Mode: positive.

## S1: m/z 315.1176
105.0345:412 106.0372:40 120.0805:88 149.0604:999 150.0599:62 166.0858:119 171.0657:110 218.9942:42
Low-mass fragments fit 120.0805 C8H10N+. Formula candidates: C13H19N2O7+ (86% of fragment height). tR 34 s.

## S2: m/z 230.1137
82.0654:66[C5H8N+ (C4H8N2O4 lost)] 84.0457:999 86.0603:109[C4H8NO+ (C5H8N2O3 lost)] 101.0715:490[C4H9N2O+ (C5H7NO3 lost)] 109.0758:154[C6H9N2+ (C3H7NO4 lost)] 110.0605:282[C6H8NO+ (C3H8N2O3 lost)] 130.0505:409[C5H8NO3+ (C4H8N2O lost)] 139.0876:426[C7H11N2O+ (C2H5NO3 lost)] 155.0812:234[C7H11N2O2+ (C2H5NO2 lost)] 156.0634:116 166.0971:465[C8H12N3O+ (CH2O2 + H2O lost)] 167.0809:773[C8H11N2O2+ (CH5NO2 lost)] 212.1028:289[C9H14N3O3+ (H2O lost)] 213.0885:179[C9H13N2O4+ (NH3 lost)]
C9H16N3O4+; most likely C9H15N3O4 as [M+H]+. No structure assigned. Class: Carboxylic acids and derivatives. tR 17 s.

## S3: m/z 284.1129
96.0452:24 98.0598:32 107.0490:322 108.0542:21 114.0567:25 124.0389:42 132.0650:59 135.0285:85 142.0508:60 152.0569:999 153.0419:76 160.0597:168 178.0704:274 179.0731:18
Ion formula probably C13H18NO6+. Some main peaks are unassigned, so the spectrum may be mixed. tR 21 s.

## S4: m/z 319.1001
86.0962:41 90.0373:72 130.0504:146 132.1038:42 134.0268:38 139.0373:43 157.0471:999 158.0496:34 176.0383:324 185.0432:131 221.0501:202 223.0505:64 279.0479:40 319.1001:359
Precursor loses C6H10O5 to 157.0471. Low-mass fragments fit 130.0504 C5H8NO3+. tR 21 s.

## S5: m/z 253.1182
84.0453:132[C4H6NO+ (C8H11NO3 lost)] 101.0723:19 102.0546:16 105.0444:15 107.0494:999[C7H7O+ (C5H10N2O3 lost)] 108.0528:66 113.0556:13 130.0495:384[C5H8NO3+ (C7H9NO lost)] 136.0618:15 147.0771:33
[M+H]+ of C12H16N2O4; a weak lead is NC(CCC(=O)NCc1ccccc1O)C(=O)O or something close to it. Class: Carboxylic acids and derivatives. tR 27 s.
Possible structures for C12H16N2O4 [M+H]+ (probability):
NC(CCC(=O)NCc1ccc(O)cc1)C(=O)O, p=0.30
NC(CCC(=O)NCc1ccccc1O)C(=O)O, p=0.07
something else, p=0.63

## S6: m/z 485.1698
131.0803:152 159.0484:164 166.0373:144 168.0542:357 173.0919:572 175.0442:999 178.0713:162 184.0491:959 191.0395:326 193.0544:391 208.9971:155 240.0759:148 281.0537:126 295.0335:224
Low-mass fragments fit 173.0919 C7H13N2O3+. tR 28 s.

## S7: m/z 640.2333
113.0603:44[C6H9O2+] 168.0530:32 171.0627:918 172.0655:49 175.0444:120 177.0594:40 184.0496:136 185.0421:207 191.0388:47 193.0540:42[C5H7F2N4O2+] 240.0764:36 249.0812:35 333.1153:999 334.1199:105
Ion formula probably C31H28F2N11O3+. tR 29 s.

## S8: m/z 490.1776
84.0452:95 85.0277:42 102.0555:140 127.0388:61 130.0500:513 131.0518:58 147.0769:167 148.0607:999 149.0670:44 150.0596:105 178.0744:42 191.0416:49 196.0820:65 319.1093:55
Likely magnesium adduct ion: MgC17H30N4O11+. tR 20 s.

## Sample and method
Source given for the study: food metagenome
Acquired on: maXis
Preparation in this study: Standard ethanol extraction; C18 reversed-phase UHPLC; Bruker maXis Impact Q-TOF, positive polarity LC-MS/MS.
Extract: ethanol
Method: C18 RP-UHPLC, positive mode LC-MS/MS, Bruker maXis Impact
Material: zucchini
Dataset: GFOP - Food - Plate2 fruit vegetable
